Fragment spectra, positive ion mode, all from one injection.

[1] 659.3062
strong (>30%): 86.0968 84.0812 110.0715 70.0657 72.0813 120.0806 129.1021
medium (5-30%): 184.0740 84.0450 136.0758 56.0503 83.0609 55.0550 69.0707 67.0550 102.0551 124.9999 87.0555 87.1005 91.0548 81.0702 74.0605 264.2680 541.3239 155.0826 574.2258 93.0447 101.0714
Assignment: Small ions: 120.0806 C8H10N+, 110.0715 C5H8N3+, 102.0551 C4H8NO2+, 101.0714 C4H9N2O+, 93.0447 C5H5N2+, 91.0548 C7H7+, 87.0555 C3H7N2O+, 86.0968 C5H12N+, 84.0812 C5H10N+, 84.0450 C4H6NO+, 83.0609 C4H7N2+, 81.0702 C6H9+, 74.0605 C3H8NO+, 72.0813 C4H10N+, 70.0657 C4H8N+, 69.0707 C5H9+, 67.0550 C5H7+, 56.0503 C3H6N+, 55.0550 C4H7+. Possible markers: 120.0806 (phenylalanine immonium), 110.0715 (histidine immonium), 84.0812 (lysine or pipecolate immonium). Elutes at 5.7 min.

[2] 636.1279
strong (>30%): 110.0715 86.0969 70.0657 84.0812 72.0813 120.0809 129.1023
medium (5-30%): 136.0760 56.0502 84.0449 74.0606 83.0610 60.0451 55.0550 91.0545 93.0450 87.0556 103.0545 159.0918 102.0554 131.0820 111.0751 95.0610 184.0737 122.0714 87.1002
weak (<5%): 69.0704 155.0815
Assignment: Small ions: 159.0918 C10H11N2+, 136.0760 C8H10NO+, 131.0820 C5H11N2O2+, 122.0714 C6H8N3+, 120.0809 C8H10N+, 110.0715 C5H8N3+, 103.0545 C8H7+, 102.0554 C4H8NO2+, 95.0610 C5H7N2+, 93.0450 C5H5N2+, 91.0545 C7H7+, 87.0556 C3H7N2O+, 86.0969 C5H12N+, 84.0812 C5H10N+, 84.0449 C4H6NO+, 83.0610 C4H7N2+, 74.0606 C3H8NO+, 72.0813 C4H10N+, 70.0657 C4H8N+, 60.0451 C2H6NO+, 56.0502 C3H6N+, 55.0550 C4H7+. Possible markers: 136.0760 (tyrosine immonium), 120.0809 (phenylalanine immonium), 110.0715 (histidine immonium). Elutes at 5.9 min.

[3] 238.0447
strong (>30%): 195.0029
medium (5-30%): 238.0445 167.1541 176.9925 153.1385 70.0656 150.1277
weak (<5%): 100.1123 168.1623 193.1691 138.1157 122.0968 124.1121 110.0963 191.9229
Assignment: Tentatively glycerol-3-phosphoethanolamine, NCCOP(=O)(O)OCC(O)CO (C5H14NO6P, [M+Na]+). A better scan would help confirm this. (p = 0.57). Elutes at 5.7 min.
Annotated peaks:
70.0656 C4H8N+
176.9925 C3H7NaO5P+
195.0029 C3H9NaO6P+
238.0445 C5H14NNaO6P+ precursor
Structure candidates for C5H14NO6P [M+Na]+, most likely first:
0.57 glycerol-3-phosphoethanolamine, NCCOP(=O)(O)OCC(O)CO
0.43 not listed

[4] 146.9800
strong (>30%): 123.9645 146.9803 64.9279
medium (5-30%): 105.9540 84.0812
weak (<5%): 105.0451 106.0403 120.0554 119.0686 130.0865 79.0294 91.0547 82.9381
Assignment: Probably not a sample metabolite as such: magnesium adduct ion, MgC2H4N2O2Cl+. (p = 0.69). Elutes at 4.3 min.

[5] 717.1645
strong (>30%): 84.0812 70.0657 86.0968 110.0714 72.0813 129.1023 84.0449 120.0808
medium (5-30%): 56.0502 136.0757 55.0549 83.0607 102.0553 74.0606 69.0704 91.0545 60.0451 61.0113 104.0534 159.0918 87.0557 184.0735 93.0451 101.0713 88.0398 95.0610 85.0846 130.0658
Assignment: Small ions: 159.0918 C10H11N2+, 130.0658 C9H8N+, 120.0808 C8H10N+, 110.0714 C5H8N3+, 102.0553 C4H8NO2+, 101.0713 C4H9N2O+, 95.0610 C5H7N2+, 93.0451 C5H5N2+, 91.0545 C7H7+, 88.0398 C3H6NO2+, 87.0557 C3H7N2O+, 86.0968 C5H12N+, 84.0812 C5H10N+, 84.0449 C4H6NO+, 83.0607 C4H7N2+, 74.0606 C3H8NO+, 72.0813 C4H10N+, 70.0657 C4H8N+, 69.0704 C5H9+, 60.0451 C2H6NO+, 56.0502 C3H6N+, 55.0549 C4H7+. Possible markers: 120.0808 (phenylalanine immonium), 110.0714 (histidine immonium), 84.0812 (lysine or pipecolate immonium). Elutes at 5.9 min.

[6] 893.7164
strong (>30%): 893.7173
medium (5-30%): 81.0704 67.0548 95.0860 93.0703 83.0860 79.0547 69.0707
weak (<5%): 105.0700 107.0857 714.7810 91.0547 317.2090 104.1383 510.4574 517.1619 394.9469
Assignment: Best ion formula, uncertain: C55H98NaO7+. Elutes at 4.5 min.
Annotated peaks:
67.0548 C5H7+
69.0707 C5H9+
79.0547 C6H7+
81.0704 C6H9+
83.0860 C6H11+
91.0547 C7H7+
93.0703 C7H9+
95.0860 C7H11+
105.0700 C8H9+
107.0857 C8H11+
317.2090 C18H30NaO3+
893.7173 C55H98NaO7+ precursor

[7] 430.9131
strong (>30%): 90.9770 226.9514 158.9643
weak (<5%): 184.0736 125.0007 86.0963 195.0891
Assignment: Likely inorganic or metal-containing ion. (p = 0.80). Elutes at 5.6 min.

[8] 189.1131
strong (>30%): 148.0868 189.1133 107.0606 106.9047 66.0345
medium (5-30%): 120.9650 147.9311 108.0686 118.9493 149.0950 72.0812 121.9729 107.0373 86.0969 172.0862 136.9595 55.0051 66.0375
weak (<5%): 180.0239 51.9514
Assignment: Ion formula C10H13N4+; adduct and structure open. A better scan would help confirm this. (p = 0.96). Elutes at 4.2 min.
Annotated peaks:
66.0345 C4H4N+
72.0812 C4H10N+
107.0606 C6H7N2+
108.0686 C6H8N2+•
148.0868 C8H10N3+
149.0950 C8H11N3+•
189.1133 C10H13N4+ precursor

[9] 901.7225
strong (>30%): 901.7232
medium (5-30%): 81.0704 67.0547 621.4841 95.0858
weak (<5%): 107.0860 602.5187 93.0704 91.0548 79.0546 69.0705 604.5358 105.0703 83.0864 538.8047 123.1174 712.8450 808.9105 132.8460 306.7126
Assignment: Best ion formula, uncertain: C57H98NaO6+. Elutes at 5.0 min.
Annotated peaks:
67.0547 C5H7+
69.0705 C5H9+
79.0546 C6H7+
81.0704 C6H9+
83.0864 C6H11+
91.0548 C7H7+
93.0704 C7H9+
95.0858 C7H11+
105.0703 C8H9+
107.0860 C8H11+
123.1174 C9H15+
621.4841 C39H66NaO4+
901.7232 C57H98NaO6+ precursor

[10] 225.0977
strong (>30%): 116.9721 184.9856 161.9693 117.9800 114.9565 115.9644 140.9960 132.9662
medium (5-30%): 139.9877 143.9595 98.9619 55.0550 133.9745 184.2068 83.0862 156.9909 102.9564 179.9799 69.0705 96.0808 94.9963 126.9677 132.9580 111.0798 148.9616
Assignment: Small ions: 96.0808 C6H10N+, 55.0550 C4H7+. Elutes at 4.3 min.

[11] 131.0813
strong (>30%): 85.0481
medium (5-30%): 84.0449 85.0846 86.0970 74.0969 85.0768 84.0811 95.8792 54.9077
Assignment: Best ion formula, uncertain: C5H11N2O2+. Much of the strong signal is not assigned to this ion. Elutes at 5.3 min.

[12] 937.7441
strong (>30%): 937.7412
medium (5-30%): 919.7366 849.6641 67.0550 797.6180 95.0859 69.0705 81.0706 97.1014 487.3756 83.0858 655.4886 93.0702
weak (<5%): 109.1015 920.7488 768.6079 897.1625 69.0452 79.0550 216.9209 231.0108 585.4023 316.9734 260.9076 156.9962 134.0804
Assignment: Neutral losses: H2O to 919.7366. Small ions: 109.1015 C8H13+, 97.1014 C7H13+, 95.0859 C7H11+, 93.0702 C7H9+, 83.0858 C6H11+, 81.0706 C6H9+, 79.0550 C6H7+, 69.0705 C5H9+, 69.0452 C3H5N2+, 67.0550 C5H7+. Elutes at 4.9 min.

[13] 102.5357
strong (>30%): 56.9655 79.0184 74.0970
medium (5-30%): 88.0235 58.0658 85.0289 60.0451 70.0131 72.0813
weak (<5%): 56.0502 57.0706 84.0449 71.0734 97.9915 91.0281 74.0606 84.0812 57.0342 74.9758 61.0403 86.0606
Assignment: Not annotated. Elutes at 5.9 min.

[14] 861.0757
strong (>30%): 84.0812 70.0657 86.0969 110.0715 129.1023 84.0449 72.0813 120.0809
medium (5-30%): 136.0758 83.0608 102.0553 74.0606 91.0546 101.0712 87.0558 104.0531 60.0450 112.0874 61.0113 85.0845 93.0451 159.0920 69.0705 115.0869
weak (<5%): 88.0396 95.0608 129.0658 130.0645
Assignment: Small ions: 159.0920 C10H11N2+, 120.0809 C8H10N+, 115.0869 C5H11N2O+, 112.0874 C5H10N3+, 110.0715 C5H8N3+, 102.0553 C4H8NO2+, 101.0712 C4H9N2O+, 93.0451 C5H5N2+, 91.0546 C7H7+, 87.0558 C3H7N2O+, 86.0969 C5H12N+, 84.0812 C5H10N+, 84.0449 C4H6NO+, 83.0608 C4H7N2+, 74.0606 C3H8NO+, 72.0813 C4H10N+, 70.0657 C4H8N+, 69.0705 C5H9+, 60.0450 C2H6NO+. Possible markers: 120.0809 (phenylalanine immonium), 110.0715 (histidine immonium), 84.0812 (lysine or pipecolate immonium). Elutes at 5.9 min.

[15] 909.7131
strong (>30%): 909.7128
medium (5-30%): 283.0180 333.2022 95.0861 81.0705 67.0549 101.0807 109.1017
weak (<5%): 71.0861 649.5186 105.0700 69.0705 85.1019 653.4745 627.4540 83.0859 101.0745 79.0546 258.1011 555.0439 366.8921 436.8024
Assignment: Ion formula C55H98NaO8+; adduct and structure open. Another ion of the same compound would help confirm this. (p = 0.92). Elutes at 4.7 min.
Annotated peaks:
67.0549 C5H7+
69.0705 C5H9+
71.0861 C5H11+
79.0546 C6H7+
81.0705 C6H9+
83.0859 C6H11+
85.1019 C6H13+
95.0861 C7H11+
105.0700 C8H9+
109.1017 C8H13+
649.5186 C41H70NaO4+
653.4745 C39H66NaO6+
909.7128 C55H98NaO8+ precursor

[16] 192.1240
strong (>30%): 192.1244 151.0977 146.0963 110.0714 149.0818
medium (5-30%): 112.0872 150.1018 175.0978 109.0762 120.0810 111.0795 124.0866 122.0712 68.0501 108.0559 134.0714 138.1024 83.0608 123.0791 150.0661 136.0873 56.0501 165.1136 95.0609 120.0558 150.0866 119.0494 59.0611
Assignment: Best ion formula, uncertain: C9H14N5+. (p = 0.88). Elutes at 4.8 min.
Annotated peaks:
56.0501 C3H6N+
59.0611 C2H7N2+
68.0501 C4H6N+
83.0608 C4H7N2+
95.0609 C5H7N2+
108.0559 C5H6N3+
109.0762 C6H9N2+
110.0714 C5H8N3+
112.0872 C5H10N3+
120.0558 C6H6N3+
122.0712 C6H8N3+
123.0791 C6H9N3+•
124.0866 C6H10N3+
134.0714 C7H8N3+
136.0873 C7H10N3+
138.1024 C7H12N3+
149.0818 C7H9N4+
151.0977 C7H11N4+
165.1136 C8H13N4+
175.0978 C9H11N4+
192.1244 C9H14N5+ precursor

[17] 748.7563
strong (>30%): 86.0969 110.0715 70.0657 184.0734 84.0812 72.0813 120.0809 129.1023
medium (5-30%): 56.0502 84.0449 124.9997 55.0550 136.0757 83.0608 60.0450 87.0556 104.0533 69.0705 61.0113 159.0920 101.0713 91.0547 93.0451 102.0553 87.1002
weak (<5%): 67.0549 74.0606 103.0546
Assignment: Small ions: 159.0920 C10H11N2+, 120.0809 C8H10N+, 110.0715 C5H8N3+, 102.0553 C4H8NO2+, 101.0713 C4H9N2O+, 93.0451 C5H5N2+, 91.0547 C7H7+, 87.0556 C3H7N2O+, 86.0969 C5H12N+, 84.0812 C5H10N+, 84.0449 C4H6NO+, 83.0608 C4H7N2+, 72.0813 C4H10N+, 70.0657 C4H8N+, 69.0705 C5H9+, 60.0450 C2H6NO+, 56.0502 C3H6N+, 55.0550 C4H7+. Possible markers: 120.0809 (phenylalanine immonium), 110.0715 (histidine immonium), 84.0812 (lysine or pipecolate immonium). Elutes at 5.7 min.

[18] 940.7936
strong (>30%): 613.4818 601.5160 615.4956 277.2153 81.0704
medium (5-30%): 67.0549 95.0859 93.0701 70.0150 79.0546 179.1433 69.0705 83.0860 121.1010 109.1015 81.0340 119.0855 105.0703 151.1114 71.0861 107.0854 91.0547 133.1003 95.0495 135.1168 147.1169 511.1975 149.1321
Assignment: Best ion formula, uncertain: C59H106NO7+. (p = 0.55). Elutes at 5.0 min.
Annotated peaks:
67.0549 C5H7+
69.0705 C5H9+
71.0861 C5H11+
79.0546 C6H7+
81.0340 C5H5O+
81.0704 C6H9+
83.0860 C6H11+
91.0547 C7H7+
93.0701 C7H9+
95.0495 C6H7O+
95.0859 C7H11+
105.0703 C8H9+
107.0854 C8H11+
109.1015 C8H13+
119.0855 C9H11+
121.1010 C9H13+
135.1168 C10H15+
147.1169 C11H15+
149.1321 C11H17+
151.1114 C10H15O+
179.1433 C12H19O+
613.4818 C39H65O5+

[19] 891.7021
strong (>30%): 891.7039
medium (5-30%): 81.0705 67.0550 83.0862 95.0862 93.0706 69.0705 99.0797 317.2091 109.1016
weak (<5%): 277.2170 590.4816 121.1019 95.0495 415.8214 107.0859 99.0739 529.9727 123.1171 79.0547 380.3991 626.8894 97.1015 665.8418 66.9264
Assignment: Best ion formula, uncertain: C55H96NaO7+. Elutes at 5.0 min.
Annotated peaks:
67.0550 C5H7+
69.0705 C5H9+
79.0547 C6H7+
81.0705 C6H9+
83.0862 C6H11+
93.0706 C7H9+
95.0495 C6H7O+
95.0862 C7H11+
97.1015 C7H13+
107.0859 C8H11+
109.1016 C8H13+
121.1019 C9H13+
123.1171 C9H15+
277.2170 C18H29O2+
317.2091 C18H30NaO3+
891.7039 C55H96NaO7+ precursor

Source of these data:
Mass spectrometer: Q Exactive Plus
Study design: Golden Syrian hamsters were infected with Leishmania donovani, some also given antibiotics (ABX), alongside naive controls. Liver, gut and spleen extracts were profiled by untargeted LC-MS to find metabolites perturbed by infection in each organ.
Run type: blank
Method: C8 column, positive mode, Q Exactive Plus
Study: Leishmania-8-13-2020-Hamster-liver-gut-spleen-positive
